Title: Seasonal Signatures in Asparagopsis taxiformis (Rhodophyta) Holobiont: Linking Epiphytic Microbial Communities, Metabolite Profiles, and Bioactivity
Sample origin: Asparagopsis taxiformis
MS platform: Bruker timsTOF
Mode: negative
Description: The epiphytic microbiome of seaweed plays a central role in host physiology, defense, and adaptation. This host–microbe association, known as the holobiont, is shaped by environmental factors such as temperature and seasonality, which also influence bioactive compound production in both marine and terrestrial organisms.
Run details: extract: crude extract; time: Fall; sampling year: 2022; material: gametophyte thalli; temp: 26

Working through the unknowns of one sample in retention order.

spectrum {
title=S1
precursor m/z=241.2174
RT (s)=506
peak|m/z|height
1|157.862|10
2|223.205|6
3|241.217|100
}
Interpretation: Composition C15H29O2-; not identified further. A better scan would help confirm this.

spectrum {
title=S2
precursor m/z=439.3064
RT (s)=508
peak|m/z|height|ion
1|125.025|58|C6H5O3-
2|126.906|54|
3|135.045|95|C8H7O2-
4|137.024|100|C7H5O3-
5|265.182|36|
6|423.231|37|
}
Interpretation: Best ion formula, uncertain: C25H43O6-. A better scan would help confirm this. Estimated probability 0.89.

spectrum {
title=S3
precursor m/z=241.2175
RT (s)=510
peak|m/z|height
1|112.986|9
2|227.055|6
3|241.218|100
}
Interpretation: Composition C15H29O2-; not identified further. A better scan would help confirm this.
